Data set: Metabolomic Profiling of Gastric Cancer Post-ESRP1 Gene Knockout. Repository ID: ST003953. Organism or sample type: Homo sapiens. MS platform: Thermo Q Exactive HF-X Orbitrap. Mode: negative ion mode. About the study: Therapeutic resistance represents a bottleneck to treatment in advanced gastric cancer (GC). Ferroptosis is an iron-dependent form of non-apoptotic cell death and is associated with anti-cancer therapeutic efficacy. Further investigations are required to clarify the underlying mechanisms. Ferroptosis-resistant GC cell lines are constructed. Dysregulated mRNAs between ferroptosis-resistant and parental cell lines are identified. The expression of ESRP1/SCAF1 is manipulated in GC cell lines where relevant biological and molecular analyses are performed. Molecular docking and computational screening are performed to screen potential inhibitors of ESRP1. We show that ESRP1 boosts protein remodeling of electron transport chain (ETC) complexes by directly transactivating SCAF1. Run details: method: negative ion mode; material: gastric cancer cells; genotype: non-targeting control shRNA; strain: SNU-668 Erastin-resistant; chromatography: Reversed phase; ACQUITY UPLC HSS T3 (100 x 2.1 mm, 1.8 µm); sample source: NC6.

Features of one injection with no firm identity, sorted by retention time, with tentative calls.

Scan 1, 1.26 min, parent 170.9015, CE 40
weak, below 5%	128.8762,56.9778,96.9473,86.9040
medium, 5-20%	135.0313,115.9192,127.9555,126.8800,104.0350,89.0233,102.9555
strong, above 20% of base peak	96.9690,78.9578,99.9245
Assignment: Reads as inorganic or metal-containing ion. Estimated probability 0.80.

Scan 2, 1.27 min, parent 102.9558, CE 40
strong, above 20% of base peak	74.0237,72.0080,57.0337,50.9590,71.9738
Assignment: No annotation.

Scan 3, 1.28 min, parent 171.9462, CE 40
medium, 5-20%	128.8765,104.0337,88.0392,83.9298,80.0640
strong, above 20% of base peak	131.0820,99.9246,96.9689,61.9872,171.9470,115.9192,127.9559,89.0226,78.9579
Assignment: Reads as inorganic or metal-containing ion. Estimated probability 0.80.

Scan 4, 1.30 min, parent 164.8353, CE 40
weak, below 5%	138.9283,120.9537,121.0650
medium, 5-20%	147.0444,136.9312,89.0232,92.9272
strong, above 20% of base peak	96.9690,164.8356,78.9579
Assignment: Reads as inorganic or metal-containing ion. Estimated probability 0.80. The spectrum may be mixed.

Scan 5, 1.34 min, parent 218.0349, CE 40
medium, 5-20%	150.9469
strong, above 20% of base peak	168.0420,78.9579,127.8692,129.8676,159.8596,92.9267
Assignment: Reads as inorganic or metal-containing ion. Estimated probability 0.80.

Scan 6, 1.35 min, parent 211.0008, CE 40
weak, below 5%	154.9144,94.9238,65.9390
medium, 5-20%	96.9685 [H2O4P-],120.9687 [C2H2O4P- (loss of C3H6O3)],92.9268
strong, above 20% of base peak	211.0007 [precursor],78.9579 [O3P-]
Assignment: C5H8O7P-; most likely C5H9O7P as [M-H]-. No structure assigned. Estimated probability 0.82.
Candidates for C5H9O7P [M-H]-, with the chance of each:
  0.27 O=P1(O)OC2OCC(O)C(O)C2O1
  0.18 O=P1(O)OC2OC(CO)C(O)C2O1
  0.55 something else

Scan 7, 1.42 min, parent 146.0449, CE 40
medium, 5-20%	63.9511,71.9556,61.9217
strong, above 20% of base peak	89.0234 [C3H5O3- (loss of C2H3NO)],102.0551 [C4H8NO2- (loss of CO2)],128.0344 [C5H6NO3- (loss of H2O)],146.0455 [precursor]
Assignment: C5H8NO4-; most likely C5H9NO4 as [M-H]-. No structure assigned. Estimated probability 0.89.
Candidates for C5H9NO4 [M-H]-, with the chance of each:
  0.39 glutamic acid, NC(CCC(=O)O)C(=O)O
  0.61 something else

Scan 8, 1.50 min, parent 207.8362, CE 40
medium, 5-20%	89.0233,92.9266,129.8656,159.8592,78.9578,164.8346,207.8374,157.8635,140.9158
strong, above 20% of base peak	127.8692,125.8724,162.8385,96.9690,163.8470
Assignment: Reads as inorganic or metal-containing ion. Estimated probability 0.80.

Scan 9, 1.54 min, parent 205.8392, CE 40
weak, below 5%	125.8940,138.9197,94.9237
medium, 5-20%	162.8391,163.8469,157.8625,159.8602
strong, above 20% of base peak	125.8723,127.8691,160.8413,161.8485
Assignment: Reads as inorganic or metal-containing ion. Estimated probability 0.80.

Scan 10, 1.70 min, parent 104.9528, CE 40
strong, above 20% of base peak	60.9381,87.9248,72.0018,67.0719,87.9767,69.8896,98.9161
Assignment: Reads as inorganic or metal-containing ion. Estimated probability 0.65.

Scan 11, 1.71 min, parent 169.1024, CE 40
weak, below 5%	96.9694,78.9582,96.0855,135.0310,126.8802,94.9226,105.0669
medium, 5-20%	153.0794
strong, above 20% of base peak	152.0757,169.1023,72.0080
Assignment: Losses from the precursor: NH3 to 152.0757.

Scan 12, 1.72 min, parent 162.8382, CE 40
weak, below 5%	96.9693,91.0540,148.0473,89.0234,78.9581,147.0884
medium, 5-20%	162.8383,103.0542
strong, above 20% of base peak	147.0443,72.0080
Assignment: Unknown.

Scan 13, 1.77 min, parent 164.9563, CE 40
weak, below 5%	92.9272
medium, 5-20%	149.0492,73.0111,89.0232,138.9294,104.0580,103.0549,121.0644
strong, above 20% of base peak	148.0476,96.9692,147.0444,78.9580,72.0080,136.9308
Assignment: Unknown. The spectrum may be mixed.

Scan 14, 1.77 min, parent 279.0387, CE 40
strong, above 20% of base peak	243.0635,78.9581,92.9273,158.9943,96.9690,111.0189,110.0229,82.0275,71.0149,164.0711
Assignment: Reads as inorganic or metal-containing ion. Estimated probability 0.80.

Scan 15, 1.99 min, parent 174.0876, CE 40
medium, 5-20%	118.9653,88.0395 [C3H6NO2- (loss of C3H6N2O)],116.9268,61.9872,129.8783,130.0506 [C5H8NO3- (loss of CH4N2)],132.0309
strong, above 20% of base peak	131.0815 [C5H11N2O2- (loss of HNCO)],146.9601
Assignment: [M-H]- of C6H13N3O3; best candidate, uncertain: Citrulline, NC(=O)NCCCC(N)C(=O)O. Likely class: Carboxylic acids and derivatives. Estimated probability 0.52.
Candidates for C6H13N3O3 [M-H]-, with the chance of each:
  0.52 Citrulline, NC(=O)NCCCC(N)C(=O)O
  0.48 something else

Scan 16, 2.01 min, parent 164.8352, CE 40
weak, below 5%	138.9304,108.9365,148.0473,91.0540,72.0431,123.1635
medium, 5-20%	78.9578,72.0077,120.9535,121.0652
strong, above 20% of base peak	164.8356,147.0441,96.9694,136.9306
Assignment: Reads as inorganic or metal-containing ion. This scan alone may not settle the call. Estimated probability 0.78. The spectrum may be mixed.

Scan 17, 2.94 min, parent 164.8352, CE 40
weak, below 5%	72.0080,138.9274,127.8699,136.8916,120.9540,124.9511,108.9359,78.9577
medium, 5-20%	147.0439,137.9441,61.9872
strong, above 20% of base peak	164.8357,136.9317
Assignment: Reads as inorganic or metal-containing ion. This scan alone may not settle the call. Estimated probability 0.78. The spectrum may be mixed.

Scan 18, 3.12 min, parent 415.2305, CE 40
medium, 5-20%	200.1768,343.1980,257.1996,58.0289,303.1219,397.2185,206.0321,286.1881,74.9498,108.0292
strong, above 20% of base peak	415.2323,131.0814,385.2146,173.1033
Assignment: Losses from the precursor: H2O to 397.2185.

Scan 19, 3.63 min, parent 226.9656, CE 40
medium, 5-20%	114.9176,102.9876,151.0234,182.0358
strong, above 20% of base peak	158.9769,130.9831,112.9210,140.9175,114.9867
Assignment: Reads as inorganic or metal-containing ion. Estimated probability 0.80.

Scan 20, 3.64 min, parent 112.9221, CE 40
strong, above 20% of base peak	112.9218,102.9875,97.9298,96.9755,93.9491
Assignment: Reads as inorganic or metal-containing ion. Estimated probability 0.65. The spectrum may be mixed.

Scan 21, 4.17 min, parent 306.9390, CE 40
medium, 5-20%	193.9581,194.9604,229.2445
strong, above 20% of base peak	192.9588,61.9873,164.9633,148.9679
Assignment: Reads as inorganic or metal-containing ion. Estimated probability 0.80.

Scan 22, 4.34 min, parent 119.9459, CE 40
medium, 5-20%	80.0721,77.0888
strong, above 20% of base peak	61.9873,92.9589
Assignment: Reads as inorganic or metal-containing ion. Estimated probability 0.65.

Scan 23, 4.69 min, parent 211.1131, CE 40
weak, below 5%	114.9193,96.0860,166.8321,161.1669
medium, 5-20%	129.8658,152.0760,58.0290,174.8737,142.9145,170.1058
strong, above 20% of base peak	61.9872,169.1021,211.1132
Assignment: Losses from the precursor: C2H2O to 169.1021. The spectrum may be mixed.

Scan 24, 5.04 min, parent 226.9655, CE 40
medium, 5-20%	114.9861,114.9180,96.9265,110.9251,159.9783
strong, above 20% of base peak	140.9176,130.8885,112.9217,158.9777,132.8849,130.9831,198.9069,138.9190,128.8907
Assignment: Reads as inorganic or metal-containing ion. Estimated probability 0.80. The spectrum may be mixed.

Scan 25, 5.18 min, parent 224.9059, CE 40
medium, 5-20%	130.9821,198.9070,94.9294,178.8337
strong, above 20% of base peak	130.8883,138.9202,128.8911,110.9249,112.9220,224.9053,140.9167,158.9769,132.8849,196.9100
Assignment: Reads as inorganic or metal-containing ion. Estimated probability 0.80.

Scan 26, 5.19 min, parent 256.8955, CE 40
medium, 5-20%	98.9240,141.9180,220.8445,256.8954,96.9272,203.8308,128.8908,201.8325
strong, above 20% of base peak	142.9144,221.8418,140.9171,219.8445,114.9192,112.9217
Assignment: Reads as inorganic or metal-containing ion. Estimated probability 0.80.

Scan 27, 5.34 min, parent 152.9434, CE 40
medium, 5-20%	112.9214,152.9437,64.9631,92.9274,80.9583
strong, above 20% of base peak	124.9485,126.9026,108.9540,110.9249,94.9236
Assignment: Reads as inorganic or metal-containing ion. Estimated probability 0.80.

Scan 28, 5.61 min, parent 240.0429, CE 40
medium, 5-20%	127.0128,134.8828,132.8851,137.0150 [C8H6Cl-],183.0003,182.0095,162.8373,139.0115
strong, above 20% of base peak	240.0428 [precursor],181.0059,125.0156 [C7H6Cl-],198.0315 [C9H9ClNO2- (loss of C2H2O)],160.8423,58.0288 [C2H4NO-]
Assignment: C11H11ClNO3-; most likely C11H12ClNO3 as [M-H]-. No structure assigned. Likely class: Carboxylic acids and derivatives. Estimated probability 1.00.
Candidates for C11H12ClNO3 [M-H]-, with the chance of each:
  0.21 N-acetyl-4-chlorophenylalanine, CC(=O)NC(Cc1ccc(Cl)cc1)C(=O)O
  0.09 2-acetamido-3-(3-chlorophenyl)propanoic acid, CC(=O)NC(Cc1cccc(Cl)c1)C(=O)O
  0.07 2-acetamido-3-(2-chlorophenyl)propanoic acid, CC(=O)NC(Cc1ccccc1Cl)C(=O)O
  0.63 something else

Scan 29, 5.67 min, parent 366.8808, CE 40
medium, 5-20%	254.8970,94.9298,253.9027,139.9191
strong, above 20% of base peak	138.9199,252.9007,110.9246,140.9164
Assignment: Reads as inorganic or metal-containing ion. Estimated probability 0.80.
